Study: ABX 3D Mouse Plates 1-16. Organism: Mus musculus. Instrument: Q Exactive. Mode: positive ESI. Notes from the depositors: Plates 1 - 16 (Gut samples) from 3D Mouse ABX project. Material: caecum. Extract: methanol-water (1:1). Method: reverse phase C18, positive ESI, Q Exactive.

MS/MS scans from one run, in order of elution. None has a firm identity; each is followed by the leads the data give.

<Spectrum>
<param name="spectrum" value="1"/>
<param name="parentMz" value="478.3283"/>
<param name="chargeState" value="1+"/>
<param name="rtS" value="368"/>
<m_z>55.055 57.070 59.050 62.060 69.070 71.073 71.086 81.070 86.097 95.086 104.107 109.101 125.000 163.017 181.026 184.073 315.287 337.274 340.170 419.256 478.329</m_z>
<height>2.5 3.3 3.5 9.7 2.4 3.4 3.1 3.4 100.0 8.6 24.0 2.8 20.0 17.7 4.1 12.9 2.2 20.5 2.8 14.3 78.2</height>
<ann>"" "" "" "C2H8NO+" "" "" "" "" "C5H12N+" "C7H11+" "C5H14NO+" "" "C2H6O4P+" "" "C5H10O5P+" "C5H15NO4P+" "" "C21H37O3+" "" "C21H40O6P+" "precursor"</ann>
</Spectrum>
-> Probably LPC 16:0, C24H50NO7P, as [M+H-H2O]+. Confidence 0.80.

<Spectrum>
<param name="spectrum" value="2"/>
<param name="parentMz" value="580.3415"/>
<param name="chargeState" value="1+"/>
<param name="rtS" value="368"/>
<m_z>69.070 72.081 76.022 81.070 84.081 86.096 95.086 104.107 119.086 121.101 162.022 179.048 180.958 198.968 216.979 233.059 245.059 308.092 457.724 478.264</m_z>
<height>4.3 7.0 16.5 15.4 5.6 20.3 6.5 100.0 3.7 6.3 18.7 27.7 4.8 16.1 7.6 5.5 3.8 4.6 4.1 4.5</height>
<ann>"C5H9+" "C4H10N+" "C2H6NS+" "C6H9+" "C5H10N+" "C5H12N+" "C7H11+" "C5H14NO+" "" "C9H13+" "C5H8NO3S+" "C5H11N2O3S+" "" "" "" "" "" "" "" "C26H40NO5S+"</ann>
</Spectrum>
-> Ion C30H50N3O6S+, likely [M+H]+ of C30H49N3O6S; structure open. A better scan would help confirm this. Confidence 0.81.
Structure candidates for C30H49N3O6S [M+H]+, most likely first: CC(C)=CCCC(C)=CCCC(C)=CCCC(C)=CCSCC(NC(=O)CCC(N)C(=O)O)C(=O)NCC(=O)O: 0.42; CC(C)=CCCC(C)=CCCC(C)=CCCC(C)=CCNC(CCC(=O)NC(CS)C(=O)NCC(=O)O)C(=O)O: 0.07; none of these: 0.51

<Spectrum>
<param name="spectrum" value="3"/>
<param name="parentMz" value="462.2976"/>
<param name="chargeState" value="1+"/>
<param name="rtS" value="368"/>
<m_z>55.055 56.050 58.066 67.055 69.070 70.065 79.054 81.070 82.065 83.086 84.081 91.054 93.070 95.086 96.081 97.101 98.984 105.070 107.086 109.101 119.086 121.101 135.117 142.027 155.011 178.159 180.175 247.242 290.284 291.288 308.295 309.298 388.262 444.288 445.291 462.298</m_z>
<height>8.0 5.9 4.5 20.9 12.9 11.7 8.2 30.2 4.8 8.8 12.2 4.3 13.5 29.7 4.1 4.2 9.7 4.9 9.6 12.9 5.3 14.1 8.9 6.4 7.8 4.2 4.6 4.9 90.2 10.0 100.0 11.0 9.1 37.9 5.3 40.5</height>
<ann>"C4H7+" "C3H6N+" "C3H8N+" "C5H7+" "C5H9+" "C4H8N+" "C6H7+" "C6H9+" "C5H8N+" "C6H11+" "C5H10N+" "C7H7+" "C7H9+" "C7H11+" "C6H10N+" "C7H13+" "H4O4P+" "C8H9+" "C8H11+" "C8H13+" "C9H11+" "C9H13+" "C10H15+" "C2H9NO4P+" "C3H8O5P+" "C12H20N+" "C12H22N+" "C18H31+" "C20H36N+" "" "C20H38NO+" "" "C20H39NO4P+" "C23H43NO5P+" "" "precursor"</ann>
</Spectrum>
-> Probably LPE O-18:3, C23H44NO6P, as [M+H]+. Confidence 0.85.
